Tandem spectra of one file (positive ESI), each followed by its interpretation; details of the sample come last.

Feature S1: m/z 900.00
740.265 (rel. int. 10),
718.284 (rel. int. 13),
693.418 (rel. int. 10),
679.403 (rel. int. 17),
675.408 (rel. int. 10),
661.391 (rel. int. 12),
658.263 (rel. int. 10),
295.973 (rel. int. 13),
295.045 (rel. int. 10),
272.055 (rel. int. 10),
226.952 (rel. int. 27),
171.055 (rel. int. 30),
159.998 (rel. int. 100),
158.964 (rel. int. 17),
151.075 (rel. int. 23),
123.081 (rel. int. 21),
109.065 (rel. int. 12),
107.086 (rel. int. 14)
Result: Low-mass fragments fit 123.081 C8H11O+, 109.065 C7H9O+, 107.086 C8H11+. Observed at 724 s.

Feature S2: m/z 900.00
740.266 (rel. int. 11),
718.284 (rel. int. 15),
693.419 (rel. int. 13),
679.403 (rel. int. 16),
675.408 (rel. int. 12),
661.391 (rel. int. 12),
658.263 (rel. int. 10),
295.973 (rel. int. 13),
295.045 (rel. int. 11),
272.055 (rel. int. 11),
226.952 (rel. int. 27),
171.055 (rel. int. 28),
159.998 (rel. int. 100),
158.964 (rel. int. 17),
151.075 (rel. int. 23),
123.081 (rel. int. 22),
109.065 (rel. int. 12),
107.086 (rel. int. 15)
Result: Low-mass fragments fit 151.075 C9H11O2+, 123.081 C8H11O+, 109.065 C7H9O+, 107.086 C8H11+. Observed at 725 s.

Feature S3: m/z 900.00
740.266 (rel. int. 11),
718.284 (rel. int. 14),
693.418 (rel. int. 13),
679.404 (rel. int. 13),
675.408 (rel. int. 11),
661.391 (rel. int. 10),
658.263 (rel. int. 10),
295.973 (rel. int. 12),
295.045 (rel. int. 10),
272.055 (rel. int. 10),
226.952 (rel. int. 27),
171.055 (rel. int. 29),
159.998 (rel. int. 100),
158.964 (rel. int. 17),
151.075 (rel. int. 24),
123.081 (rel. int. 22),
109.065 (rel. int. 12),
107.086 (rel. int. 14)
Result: Low-mass fragments fit 151.075 C9H11O2+, 123.081 C8H11O+, 109.065 C7H9O+, 107.086 C8H11+. Observed at 725 s.

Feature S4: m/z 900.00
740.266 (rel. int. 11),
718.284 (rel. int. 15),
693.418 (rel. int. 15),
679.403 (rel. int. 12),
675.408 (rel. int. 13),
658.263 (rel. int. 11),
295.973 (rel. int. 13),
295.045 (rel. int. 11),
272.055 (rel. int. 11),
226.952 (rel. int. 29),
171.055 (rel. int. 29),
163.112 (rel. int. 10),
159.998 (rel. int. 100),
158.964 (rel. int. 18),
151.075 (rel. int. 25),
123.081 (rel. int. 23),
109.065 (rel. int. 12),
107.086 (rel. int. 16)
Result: Low-mass fragments fit 163.112 C11H15O+, 151.075 C9H11O2+, 123.081 C8H11O+, 109.065 C7H9O+, 107.086 C8H11+. Observed at 726 s.

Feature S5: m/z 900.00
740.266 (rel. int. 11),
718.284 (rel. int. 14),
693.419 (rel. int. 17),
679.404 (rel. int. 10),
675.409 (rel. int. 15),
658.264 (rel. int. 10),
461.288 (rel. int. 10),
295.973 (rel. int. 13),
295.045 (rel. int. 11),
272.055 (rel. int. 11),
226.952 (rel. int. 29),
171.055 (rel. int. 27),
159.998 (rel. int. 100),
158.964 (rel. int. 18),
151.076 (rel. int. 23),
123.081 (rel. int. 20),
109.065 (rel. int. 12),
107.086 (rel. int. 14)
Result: Low-mass fragments fit 151.076 C9H11O2+, 123.081 C8H11O+, 109.065 C7H9O+, 107.086 C8H11+. Observed at 726 s.

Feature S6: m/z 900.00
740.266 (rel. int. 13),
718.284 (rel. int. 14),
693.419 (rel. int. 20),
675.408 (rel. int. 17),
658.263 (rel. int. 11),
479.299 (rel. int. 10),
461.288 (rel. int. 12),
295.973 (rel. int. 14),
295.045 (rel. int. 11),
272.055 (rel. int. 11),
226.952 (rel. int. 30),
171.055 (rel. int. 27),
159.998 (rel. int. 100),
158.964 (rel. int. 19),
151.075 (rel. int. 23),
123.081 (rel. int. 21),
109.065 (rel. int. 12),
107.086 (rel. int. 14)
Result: Low-mass fragments fit 151.075 C9H11O2+, 123.081 C8H11O+, 109.065 C7H9O+, 107.086 C8H11+. Observed at 727 s.

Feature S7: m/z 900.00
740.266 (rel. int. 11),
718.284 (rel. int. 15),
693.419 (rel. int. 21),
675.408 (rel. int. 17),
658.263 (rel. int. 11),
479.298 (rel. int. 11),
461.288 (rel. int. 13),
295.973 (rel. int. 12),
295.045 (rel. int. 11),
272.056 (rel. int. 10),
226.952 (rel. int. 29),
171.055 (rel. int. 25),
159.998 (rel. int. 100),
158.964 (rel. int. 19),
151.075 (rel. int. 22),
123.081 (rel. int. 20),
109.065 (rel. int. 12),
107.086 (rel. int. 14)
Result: Low-mass fragments fit 151.075 C9H11O2+, 123.081 C8H11O+, 109.065 C7H9O+, 107.086 C8H11+. Observed at 727 s.

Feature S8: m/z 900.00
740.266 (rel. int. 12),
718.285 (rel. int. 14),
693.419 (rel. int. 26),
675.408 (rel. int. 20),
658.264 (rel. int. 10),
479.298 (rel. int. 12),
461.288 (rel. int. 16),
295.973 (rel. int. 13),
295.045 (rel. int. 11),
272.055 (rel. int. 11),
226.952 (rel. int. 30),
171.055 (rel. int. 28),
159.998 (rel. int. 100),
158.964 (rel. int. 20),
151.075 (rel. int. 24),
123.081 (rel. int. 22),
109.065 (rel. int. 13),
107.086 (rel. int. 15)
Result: Low-mass fragments fit 151.075 C9H11O2+, 123.081 C8H11O+, 109.065 C7H9O+, 107.086 C8H11+. Observed at 728 s.

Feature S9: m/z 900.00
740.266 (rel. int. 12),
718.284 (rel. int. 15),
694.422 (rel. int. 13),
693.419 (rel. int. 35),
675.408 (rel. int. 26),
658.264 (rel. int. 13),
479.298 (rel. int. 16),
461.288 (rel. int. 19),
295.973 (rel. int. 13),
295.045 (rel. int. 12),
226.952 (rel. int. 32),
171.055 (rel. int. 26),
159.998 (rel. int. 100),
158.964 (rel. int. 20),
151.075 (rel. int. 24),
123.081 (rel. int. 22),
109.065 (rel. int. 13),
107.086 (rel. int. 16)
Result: Low-mass fragments fit 151.075 C9H11O2+, 123.081 C8H11O+, 109.065 C7H9O+, 107.086 C8H11+. Observed at 728 s.

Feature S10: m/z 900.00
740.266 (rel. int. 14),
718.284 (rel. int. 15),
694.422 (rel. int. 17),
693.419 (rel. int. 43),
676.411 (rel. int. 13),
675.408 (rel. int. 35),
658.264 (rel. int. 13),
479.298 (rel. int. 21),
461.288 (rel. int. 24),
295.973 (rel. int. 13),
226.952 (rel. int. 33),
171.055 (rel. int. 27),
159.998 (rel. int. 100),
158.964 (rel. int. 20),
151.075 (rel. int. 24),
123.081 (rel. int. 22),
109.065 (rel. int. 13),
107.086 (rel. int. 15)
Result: Low-mass fragments fit 151.075 C9H11O2+, 123.081 C8H11O+, 109.065 C7H9O+, 107.086 C8H11+. Observed at 729 s.

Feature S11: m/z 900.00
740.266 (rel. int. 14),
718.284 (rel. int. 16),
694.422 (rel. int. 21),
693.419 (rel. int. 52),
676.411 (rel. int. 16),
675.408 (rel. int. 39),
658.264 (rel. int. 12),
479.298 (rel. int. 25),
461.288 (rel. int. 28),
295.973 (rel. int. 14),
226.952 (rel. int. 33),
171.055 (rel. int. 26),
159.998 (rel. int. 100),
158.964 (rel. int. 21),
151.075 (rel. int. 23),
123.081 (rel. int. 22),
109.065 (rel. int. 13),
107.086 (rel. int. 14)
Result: Low-mass fragments fit 151.075 C9H11O2+, 123.081 C8H11O+, 109.065 C7H9O+, 107.086 C8H11+. Observed at 729 s.

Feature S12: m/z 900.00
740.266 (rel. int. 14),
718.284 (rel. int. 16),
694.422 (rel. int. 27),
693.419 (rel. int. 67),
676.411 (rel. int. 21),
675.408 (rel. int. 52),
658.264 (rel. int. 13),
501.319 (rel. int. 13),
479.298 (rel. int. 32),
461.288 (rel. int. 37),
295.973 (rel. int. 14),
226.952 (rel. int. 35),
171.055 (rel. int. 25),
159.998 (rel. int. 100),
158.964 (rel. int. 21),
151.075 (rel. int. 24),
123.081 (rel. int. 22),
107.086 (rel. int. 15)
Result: Low-mass fragments fit 151.075 C9H11O2+, 123.081 C8H11O+, 107.086 C8H11+. Observed at 730 s.

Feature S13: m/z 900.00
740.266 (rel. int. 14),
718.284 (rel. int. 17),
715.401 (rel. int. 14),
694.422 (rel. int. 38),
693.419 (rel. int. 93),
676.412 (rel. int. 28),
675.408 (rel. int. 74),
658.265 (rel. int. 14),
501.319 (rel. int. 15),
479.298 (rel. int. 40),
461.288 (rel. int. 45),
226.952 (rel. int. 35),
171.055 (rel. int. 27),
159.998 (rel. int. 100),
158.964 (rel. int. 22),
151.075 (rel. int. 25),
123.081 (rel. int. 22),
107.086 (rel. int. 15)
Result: Low-mass fragments fit 151.075 C9H11O2+, 123.081 C8H11O+, 107.086 C8H11+. Observed at 730 s.

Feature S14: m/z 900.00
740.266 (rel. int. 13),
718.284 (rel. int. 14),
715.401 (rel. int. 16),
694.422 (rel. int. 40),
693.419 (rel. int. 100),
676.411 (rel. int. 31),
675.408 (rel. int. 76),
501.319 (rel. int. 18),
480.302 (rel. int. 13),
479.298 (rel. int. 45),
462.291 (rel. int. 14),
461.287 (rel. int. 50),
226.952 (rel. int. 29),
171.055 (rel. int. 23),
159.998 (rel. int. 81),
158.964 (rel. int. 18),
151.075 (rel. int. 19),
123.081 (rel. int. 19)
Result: Low-mass fragments fit 151.075 C9H11O2+, 123.081 C8H11O+. Observed at 731 s.

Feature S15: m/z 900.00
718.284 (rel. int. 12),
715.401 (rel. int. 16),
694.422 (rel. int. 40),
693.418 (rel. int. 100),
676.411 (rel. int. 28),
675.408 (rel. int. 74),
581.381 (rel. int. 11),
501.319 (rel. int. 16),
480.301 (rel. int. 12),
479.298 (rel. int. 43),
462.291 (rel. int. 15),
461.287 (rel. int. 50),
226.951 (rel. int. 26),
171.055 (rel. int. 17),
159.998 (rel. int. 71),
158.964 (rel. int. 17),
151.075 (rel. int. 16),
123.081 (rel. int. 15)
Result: Low-mass fragments fit 123.081 C8H11O+. Observed at 731 s.

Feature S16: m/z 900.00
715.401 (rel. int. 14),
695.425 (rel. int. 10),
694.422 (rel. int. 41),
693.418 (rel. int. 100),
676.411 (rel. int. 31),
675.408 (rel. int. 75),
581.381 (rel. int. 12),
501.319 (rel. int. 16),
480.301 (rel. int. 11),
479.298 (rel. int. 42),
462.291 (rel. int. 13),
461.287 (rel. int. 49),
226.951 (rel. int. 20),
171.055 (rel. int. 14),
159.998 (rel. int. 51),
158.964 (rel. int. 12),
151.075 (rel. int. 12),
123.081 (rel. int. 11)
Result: Low-mass fragments fit 151.075 C9H11O2+, 123.081 C8H11O+. Observed at 732 s.

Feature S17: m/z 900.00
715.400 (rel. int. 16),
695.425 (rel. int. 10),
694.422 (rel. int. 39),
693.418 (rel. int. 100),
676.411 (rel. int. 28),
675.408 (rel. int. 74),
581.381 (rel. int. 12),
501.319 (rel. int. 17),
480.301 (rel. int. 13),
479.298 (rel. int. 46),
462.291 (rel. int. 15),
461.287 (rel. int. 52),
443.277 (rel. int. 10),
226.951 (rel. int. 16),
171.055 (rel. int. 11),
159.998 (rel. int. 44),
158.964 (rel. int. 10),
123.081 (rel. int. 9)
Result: Low-mass fragments fit 123.081 C8H11O+. Observed at 732 s.

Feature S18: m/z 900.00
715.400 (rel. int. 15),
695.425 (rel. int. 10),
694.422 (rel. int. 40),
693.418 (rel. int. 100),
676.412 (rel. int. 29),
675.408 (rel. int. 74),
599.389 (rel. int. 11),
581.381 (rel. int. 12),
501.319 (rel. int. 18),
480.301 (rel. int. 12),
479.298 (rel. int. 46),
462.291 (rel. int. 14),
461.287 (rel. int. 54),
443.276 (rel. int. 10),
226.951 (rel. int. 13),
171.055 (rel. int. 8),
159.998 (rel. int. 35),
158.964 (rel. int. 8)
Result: No confident match or formula. Observed at 733 s.

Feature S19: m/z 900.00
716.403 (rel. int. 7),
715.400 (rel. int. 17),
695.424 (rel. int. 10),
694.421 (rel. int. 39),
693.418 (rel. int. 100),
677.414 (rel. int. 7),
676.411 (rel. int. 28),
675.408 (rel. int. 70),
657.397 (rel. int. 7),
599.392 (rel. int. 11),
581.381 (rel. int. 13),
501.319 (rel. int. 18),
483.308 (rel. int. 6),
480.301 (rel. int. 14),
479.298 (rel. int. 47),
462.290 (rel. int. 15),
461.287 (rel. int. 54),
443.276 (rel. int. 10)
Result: Not annotated. Observed at 737 s.

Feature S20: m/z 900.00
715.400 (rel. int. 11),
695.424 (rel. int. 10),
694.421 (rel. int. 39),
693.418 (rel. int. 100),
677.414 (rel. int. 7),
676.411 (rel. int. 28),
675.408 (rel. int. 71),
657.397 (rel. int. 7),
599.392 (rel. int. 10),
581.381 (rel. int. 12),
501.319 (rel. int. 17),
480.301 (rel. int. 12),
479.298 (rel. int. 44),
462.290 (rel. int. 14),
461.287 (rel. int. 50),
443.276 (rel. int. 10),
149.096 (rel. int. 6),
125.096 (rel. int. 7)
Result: Low-mass fragments fit 149.096 C10H13O+, 125.096 C8H13O+. Observed at 738 s.

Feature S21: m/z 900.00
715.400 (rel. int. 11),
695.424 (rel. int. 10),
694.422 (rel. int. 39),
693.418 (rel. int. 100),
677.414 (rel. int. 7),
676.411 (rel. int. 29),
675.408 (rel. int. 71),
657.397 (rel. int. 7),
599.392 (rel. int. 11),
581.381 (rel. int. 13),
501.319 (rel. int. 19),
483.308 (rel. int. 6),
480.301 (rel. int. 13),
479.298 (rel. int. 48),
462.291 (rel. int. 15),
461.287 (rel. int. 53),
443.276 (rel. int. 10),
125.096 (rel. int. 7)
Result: Low-mass fragments fit 125.096 C8H13O+. Observed at 739 s.

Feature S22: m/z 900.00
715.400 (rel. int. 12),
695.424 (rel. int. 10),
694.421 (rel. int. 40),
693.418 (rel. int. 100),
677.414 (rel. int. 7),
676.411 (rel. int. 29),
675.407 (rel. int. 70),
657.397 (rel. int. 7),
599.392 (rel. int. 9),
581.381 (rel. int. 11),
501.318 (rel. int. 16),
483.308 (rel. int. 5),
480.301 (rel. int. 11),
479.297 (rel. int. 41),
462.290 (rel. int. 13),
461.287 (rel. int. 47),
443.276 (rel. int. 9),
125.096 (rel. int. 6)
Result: Low-mass fragments fit 125.096 C8H13O+. Observed at 739 s.

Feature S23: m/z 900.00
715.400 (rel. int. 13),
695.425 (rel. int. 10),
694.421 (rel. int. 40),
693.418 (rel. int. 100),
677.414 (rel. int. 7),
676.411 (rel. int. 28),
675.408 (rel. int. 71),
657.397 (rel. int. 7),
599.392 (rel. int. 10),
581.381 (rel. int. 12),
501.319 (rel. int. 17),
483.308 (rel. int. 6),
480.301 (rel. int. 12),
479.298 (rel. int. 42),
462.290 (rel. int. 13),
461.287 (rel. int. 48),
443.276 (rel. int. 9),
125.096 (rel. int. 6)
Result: Low-mass fragments fit 125.096 C8H13O+. Observed at 739 s.

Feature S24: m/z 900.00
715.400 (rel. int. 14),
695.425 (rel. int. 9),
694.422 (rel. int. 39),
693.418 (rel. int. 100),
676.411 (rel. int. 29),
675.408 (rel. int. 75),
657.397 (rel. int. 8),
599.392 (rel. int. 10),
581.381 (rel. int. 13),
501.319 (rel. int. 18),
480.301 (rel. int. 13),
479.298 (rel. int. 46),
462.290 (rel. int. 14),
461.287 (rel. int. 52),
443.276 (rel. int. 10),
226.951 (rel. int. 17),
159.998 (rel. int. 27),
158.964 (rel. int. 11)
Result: No annotation. Observed at 748 s.

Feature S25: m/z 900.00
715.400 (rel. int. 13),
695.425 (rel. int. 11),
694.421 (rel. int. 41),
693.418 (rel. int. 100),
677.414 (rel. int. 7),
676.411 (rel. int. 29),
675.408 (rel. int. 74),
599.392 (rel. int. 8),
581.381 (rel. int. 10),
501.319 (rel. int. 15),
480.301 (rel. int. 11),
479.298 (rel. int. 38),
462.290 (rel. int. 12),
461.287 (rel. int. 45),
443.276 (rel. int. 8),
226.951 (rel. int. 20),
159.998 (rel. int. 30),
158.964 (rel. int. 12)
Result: Unassigned. Observed at 748 s.

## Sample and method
Mass spectrometer: Q Exactive HF
Study design: A mixture of known natural products was analysed to compare data-dependent MS/MS acquisition with all-ion fragmentation on the same instrument. The runs differ only in acquisition mode.
Preparation in this study: Mixture of known natural product standards analysed on a Q Exactive HF with DDA MS/MS or all-ion fragmentation.
Material: mixture of known natural products
Method: all ion fragmentation (AIF), Q Exactive HF
Run type: standard
Dataset: DDA MS/MS and AIF of a mixture of known Natural Products.
Tags: DDA, AIF, Natural Products
